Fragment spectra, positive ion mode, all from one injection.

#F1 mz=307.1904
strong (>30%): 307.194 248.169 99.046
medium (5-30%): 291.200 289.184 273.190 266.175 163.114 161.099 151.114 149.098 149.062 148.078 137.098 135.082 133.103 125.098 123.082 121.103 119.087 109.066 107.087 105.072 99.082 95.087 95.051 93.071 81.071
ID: Composition C18H27O4+; not identified further. A better scan would help confirm this. Some main peaks are unassigned, so the spectrum may be mixed. Observed at 3.9 min.

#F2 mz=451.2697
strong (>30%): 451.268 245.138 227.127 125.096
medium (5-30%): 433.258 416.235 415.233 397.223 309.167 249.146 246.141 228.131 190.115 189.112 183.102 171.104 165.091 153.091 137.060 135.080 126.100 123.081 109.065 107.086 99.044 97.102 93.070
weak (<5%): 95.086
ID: By mass alone: 109.065 C7H9O+, 107.086 C8H11+, 99.044 C5H7O2+, 97.102 C7H13+, 95.086 C7H11+, 93.070 C7H9+. Observed at 3.9 min.

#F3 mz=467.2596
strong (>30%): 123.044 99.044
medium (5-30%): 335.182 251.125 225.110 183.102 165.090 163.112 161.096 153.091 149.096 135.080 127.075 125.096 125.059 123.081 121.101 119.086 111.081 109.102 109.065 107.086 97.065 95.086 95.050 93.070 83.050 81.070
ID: By mass alone: 163.112 C11H15O+, 149.096 C10H13O+, 127.075 C7H11O2+, 125.059 C7H9O2+, 121.101 C9H13+, 119.086 C9H11+, 111.081 C7H11O+, 109.102 C8H13+, 109.065 C7H9O+, 107.086 C8H11+, 99.044 C5H7O2+, 97.065 C6H9O+, 95.086 C7H11+, 95.050 C6H7O+, 93.070 C7H9+, 83.050 C5H7O+, 81.070 C6H9+. Observed at 4.0 min.

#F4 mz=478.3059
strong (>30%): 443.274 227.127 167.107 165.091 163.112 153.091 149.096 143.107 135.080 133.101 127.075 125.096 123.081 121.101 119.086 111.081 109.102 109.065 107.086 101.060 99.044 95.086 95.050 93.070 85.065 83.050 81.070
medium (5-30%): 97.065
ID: By mass alone: 163.112 C11H15O+, 149.096 C10H13O+, 143.107 C8H15O2+, 133.101 C10H13+, 127.075 C7H11O2+, 121.101 C9H13+, 119.086 C9H11+, 111.081 C7H11O+, 109.102 C8H13+, 109.065 C7H9O+, 107.086 C8H11+, 101.060 C5H9O2+, 99.044 C5H7O2+, 97.065 C6H9O+, 95.086 C7H11+, 95.050 C6H7O+, 93.070 C7H9+, 85.065 C5H9O+, 83.050 C5H7O+, 81.070 C6H9+. Ranked ion formulas (unconfirmed): C29H40N3O3+ (score 0.42, explains 96%). Observed at 4.0 min.

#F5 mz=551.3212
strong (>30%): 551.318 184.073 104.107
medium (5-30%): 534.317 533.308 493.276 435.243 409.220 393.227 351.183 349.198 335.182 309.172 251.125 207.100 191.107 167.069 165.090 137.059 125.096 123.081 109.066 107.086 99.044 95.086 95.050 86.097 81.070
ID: By mass alone: 107.086 C8H11+, 104.107 C5H14NO+, 99.044 C5H7O2+, 95.086 C7H11+, 95.050 C6H7O+, 86.097 C5H12N+, 81.070 C6H9+. Often a marker: 104.107 (choline); isomers are possible. Observed at 4.0 min.

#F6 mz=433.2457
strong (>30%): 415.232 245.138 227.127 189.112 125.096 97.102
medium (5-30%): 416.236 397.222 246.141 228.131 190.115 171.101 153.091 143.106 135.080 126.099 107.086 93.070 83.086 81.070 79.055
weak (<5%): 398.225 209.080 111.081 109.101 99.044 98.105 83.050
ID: By mass alone: 143.106 C8H15O2+, 107.086 C8H11+, 97.102 C7H13+, 93.070 C7H9+, 83.086 C6H11+, 81.070 C6H9+, 79.055 C6H7+. Observed at 4.0 min.

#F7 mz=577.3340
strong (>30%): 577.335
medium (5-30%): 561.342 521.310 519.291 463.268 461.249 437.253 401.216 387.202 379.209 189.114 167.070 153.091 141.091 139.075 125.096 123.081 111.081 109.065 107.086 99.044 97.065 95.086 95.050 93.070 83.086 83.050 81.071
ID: Ion formula probably C30H50NaO9+. Another ion of the same compound would help confirm this. Confidence 0.68. Observed at 4.0 min.
Peak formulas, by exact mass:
  577.335 C30H50NaO9+ precursor
  519.291 C27H44NaO8+ loss of C3H6O
  461.249 C24H38NaO7+
  401.216 C20H33O8+
  387.202 C19H31O8+
  379.209 C19H32NaO6+
  167.070 C9H11O3+
  153.091 C9H13O2+
  141.091 C8H13O2+
  139.075 C8H11O2+
  111.081 C7H11O+
  109.065 C7H9O+
  107.086 C8H11+
  99.044 C5H7O2+
  97.065 C6H9O+
  95.086 C7H11+
  95.050 C6H7O+
  93.070 C7H9+
  83.086 C6H11+
  83.050 C5H7O+
  81.071 C6H9+

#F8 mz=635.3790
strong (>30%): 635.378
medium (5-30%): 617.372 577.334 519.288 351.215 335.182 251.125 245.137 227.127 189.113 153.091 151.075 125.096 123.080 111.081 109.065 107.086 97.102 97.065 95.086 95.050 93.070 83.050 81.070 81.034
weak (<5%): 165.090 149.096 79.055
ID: Ion formula probably C35H55O10+. A better scan would help confirm this. Confidence 0.80. Observed at 4.0 min.
Peak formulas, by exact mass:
  635.378 C35H55O10+ precursor
  227.127 C12H19O4+
  189.113 C9H17O4+
  153.091 C9H13O2+
  151.075 C9H11O2+
  149.096 C10H13O+
  111.081 C7H11O+
  109.065 C7H9O+
  107.086 C8H11+
  97.102 C7H13+
  97.065 C6H9O+
  95.086 C7H11+
  95.050 C6H7O+
  93.070 C7H9+
  83.050 C5H7O+
  81.070 C6H9+
  81.034 C5H5O+
  79.055 C6H7+

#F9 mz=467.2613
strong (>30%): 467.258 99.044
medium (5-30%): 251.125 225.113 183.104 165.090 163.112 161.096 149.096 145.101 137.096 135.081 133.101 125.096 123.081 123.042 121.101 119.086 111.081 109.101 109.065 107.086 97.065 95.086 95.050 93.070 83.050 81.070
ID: By mass alone: 163.112 C11H15O+, 149.096 C10H13O+, 145.101 C11H13+, 137.096 C9H13O+, 133.101 C10H13+, 121.101 C9H13+, 119.086 C9H11+, 111.081 C7H11O+, 109.101 C8H13+, 109.065 C7H9O+, 107.086 C8H11+, 99.044 C5H7O2+, 97.065 C6H9O+, 95.086 C7H11+, 95.050 C6H7O+, 93.070 C7H9+, 83.050 C5H7O+, 81.070 C6H9+. Ranked ion formulas (unconfirmed): C23H40NaO8+ (score 0.11, explains 95%). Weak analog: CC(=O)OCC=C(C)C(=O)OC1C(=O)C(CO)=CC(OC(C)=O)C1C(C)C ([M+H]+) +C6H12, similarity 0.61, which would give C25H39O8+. Observed at 4.0 min.

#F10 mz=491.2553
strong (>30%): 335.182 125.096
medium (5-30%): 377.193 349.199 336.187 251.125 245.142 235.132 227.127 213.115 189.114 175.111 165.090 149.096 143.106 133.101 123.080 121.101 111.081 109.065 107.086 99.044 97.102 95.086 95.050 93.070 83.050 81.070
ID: By mass alone: 149.096 C10H13O+, 133.101 C10H13+, 121.101 C9H13+, 111.081 C7H11O+, 109.065 C7H9O+, 107.086 C8H11+, 99.044 C5H7O2+, 97.102 C7H13+, 95.086 C7H11+, 95.050 C6H7O+, 93.070 C7H9+, 83.050 C5H7O+, 81.070 C6H9+. Observed at 4.1 min.

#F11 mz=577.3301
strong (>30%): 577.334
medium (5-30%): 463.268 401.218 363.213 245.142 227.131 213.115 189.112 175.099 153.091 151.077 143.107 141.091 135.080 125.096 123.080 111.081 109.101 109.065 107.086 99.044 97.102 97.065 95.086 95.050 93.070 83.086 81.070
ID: By mass alone: 143.107 C8H15O2+, 141.091 C8H13O2+, 111.081 C7H11O+, 109.101 C8H13+, 109.065 C7H9O+, 107.086 C8H11+, 99.044 C5H7O2+, 97.102 C7H13+, 97.065 C6H9O+, 95.086 C7H11+, 95.050 C6H7O+, 93.070 C7H9+, 83.086 C6H11+, 81.070 C6H9+. Observed at 4.1 min.

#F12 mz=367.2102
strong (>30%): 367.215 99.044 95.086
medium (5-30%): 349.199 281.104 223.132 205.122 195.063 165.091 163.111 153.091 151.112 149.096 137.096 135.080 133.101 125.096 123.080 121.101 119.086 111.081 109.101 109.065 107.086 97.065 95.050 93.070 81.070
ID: Ranked ion formulas (unconfirmed): C20H31O6+ (score 0.87, explains 89%). Assuming C20H31O6+: peaks explained: 223.132 C13H19O3+, 205.122 C13H17O2+, 165.091 C10H13O2+, 163.111 C11H15O+, 153.091 C9H13O2+, 151.112 C10H15O+, 149.096 C10H13O+, 137.096 C9H13O+, 133.101 C10H13+, 121.101 C9H13+, 119.086 C9H11+, 111.081 C7H11O+, 109.101 C8H13+, 109.065 C7H9O+, 107.086 C8H11+, 99.044 C5H7O2+, 97.065 C6H9O+, 95.086 C7H11+, 95.050 C6H7O+, 93.070 C7H9+, 81.070 C6H9+. Observed at 4.1 min.

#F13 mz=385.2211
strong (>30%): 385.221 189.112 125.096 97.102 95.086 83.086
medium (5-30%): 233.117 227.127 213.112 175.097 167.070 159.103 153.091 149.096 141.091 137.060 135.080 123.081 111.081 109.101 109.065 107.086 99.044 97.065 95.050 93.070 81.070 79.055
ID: Ion formula probably C20H33O7+. Another ion of the same compound would help confirm this. Confidence 0.83. Observed at 4.1 min.
Peak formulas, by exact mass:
  385.221 C20H33O7+ precursor
  227.127 C12H19O4+
  213.112 C11H17O4+
  189.112 C9H17O4+
  175.097 C8H15O4+
  167.070 C9H11O3+
  153.091 C9H13O2+
  149.096 C10H13O+
  141.091 C8H13O2+
  137.060 C8H9O2+
  111.081 C7H11O+
  109.101 C8H13+
  109.065 C7H9O+
  107.086 C8H11+
  99.044 C5H7O2+
  97.102 C7H13+
  97.065 C6H9O+
  95.086 C7H11+
  95.050 C6H7O+
  93.070 C7H9+
  83.086 C6H11+
  81.070 C6H9+
  79.055 C6H7+

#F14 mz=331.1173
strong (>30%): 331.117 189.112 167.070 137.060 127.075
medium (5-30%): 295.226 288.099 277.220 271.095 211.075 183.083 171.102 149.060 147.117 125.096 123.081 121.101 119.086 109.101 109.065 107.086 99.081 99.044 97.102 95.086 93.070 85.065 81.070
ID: Composition C18H19O6+; not identified further. A better scan would help confirm this. Confidence 0.91. Observed at 4.1 min.
Peak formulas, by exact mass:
  331.117 C18H19O6+ precursor
  288.099 C16H16O5+•
  271.095 C16H15O4+ loss of C2H4O2
  211.075 C14H11O2+
  167.070 C9H11O3+
  149.060 C9H9O2+
  147.117 C11H15+
  137.060 C8H9O2+
  127.075 C7H11O2+
  121.101 C9H13+
  119.086 C9H11+
  109.101 C8H13+
  109.065 C7H9O+
  107.086 C8H11+
  99.081 C6H11O+
  99.044 C5H7O2+
  97.102 C7H13+
  95.086 C7H11+
  93.070 C7H9+
  85.065 C5H9O+
  81.070 C6H9+

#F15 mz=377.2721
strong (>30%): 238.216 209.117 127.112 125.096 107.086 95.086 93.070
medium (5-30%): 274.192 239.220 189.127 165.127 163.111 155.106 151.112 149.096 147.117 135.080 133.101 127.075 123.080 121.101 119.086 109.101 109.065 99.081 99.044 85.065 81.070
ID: By mass alone: 165.127 C11H17O+, 151.112 C10H15O+, 149.096 C10H13O+, 147.117 C11H15+, 133.101 C10H13+, 127.112 C8H15O+, 127.075 C7H11O2+, 121.101 C9H13+, 119.086 C9H11+, 109.101 C8H13+, 109.065 C7H9O+, 107.086 C8H11+, 99.081 C6H11O+, 99.044 C5H7O2+, 95.086 C7H11+, 93.070 C7H9+, 85.065 C5H9O+, 81.070 C6H9+. Observed at 4.1 min.

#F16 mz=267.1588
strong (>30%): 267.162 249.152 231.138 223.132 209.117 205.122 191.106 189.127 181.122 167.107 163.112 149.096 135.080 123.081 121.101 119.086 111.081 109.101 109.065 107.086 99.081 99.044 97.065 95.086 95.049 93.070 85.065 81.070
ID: Precursor loses 2 H2O to 231.138, C6H10O4 to 121.101. By mass alone: 163.112 C11H15O+, 149.096 C10H13O+, 121.101 C9H13+, 119.086 C9H11+, 111.081 C7H11O+, 109.101 C8H13+, 109.065 C7H9O+, 107.086 C8H11+, 99.081 C6H11O+, 99.044 C5H7O2+, 97.065 C6H9O+, 95.086 C7H11+, 95.049 C6H7O+, 93.070 C7H9+, 85.065 C5H9O+, 81.070 C6H9+. Observed at 4.1 min.

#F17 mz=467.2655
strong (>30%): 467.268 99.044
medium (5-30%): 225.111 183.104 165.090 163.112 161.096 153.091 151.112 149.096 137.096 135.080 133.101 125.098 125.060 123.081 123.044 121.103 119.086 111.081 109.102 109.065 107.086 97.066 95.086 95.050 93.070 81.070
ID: By mass alone: 163.112 C11H15O+, 151.112 C10H15O+, 149.096 C10H13O+, 137.096 C9H13O+, 133.101 C10H13+, 125.060 C7H9O2+, 119.086 C9H11+, 111.081 C7H11O+, 109.102 C8H13+, 109.065 C7H9O+, 107.086 C8H11+, 99.044 C5H7O2+, 95.086 C7H11+, 95.050 C6H7O+, 93.070 C7H9+, 81.070 C6H9+. Ranked ion formulas (unconfirmed): C25H39O8+ (score 0.11, explains 90%); C26H35N4O4+ (score 0.09, explains 95%). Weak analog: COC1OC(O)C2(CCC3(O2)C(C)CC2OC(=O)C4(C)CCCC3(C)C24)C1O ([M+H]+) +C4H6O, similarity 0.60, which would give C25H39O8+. Observed at 4.1 min.

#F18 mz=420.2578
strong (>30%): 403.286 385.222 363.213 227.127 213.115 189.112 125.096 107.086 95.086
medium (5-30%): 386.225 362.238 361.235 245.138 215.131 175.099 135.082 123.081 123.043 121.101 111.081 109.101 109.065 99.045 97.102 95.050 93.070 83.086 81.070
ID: Precursor loses H2O + NH3 to 385.222. By mass alone: 121.101 C9H13+, 111.081 C7H11O+, 109.101 C8H13+, 109.065 C7H9O+, 107.086 C8H11+, 99.045 C5H7O2+, 97.102 C7H13+, 95.086 C7H11+, 95.050 C6H7O+, 93.070 C7H9+, 83.086 C6H11+, 81.070 C6H9+. Ranked ion formulas (unconfirmed): C20H38NO8+ (score 0.25, explains 82%). Observed at 4.1 min.

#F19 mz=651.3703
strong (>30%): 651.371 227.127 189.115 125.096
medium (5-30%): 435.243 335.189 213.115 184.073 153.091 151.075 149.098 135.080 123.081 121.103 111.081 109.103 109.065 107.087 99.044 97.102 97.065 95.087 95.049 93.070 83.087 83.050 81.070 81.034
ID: By mass alone: 111.081 C7H11O+, 109.065 C7H9O+, 99.044 C5H7O2+, 97.102 C7H13+, 97.065 C6H9O+, 95.049 C6H7O+, 93.070 C7H9+, 83.050 C5H7O+, 81.070 C6H9+, 81.034 C5H5O+. Observed at 4.2 min.

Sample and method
Listed for the study as a whole: Homo sapiens, environmental samples
MS platform: Orbitrap (Q-Exactive)
Study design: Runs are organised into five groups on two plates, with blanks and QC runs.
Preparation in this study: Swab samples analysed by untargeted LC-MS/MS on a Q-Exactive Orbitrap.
Material: swab
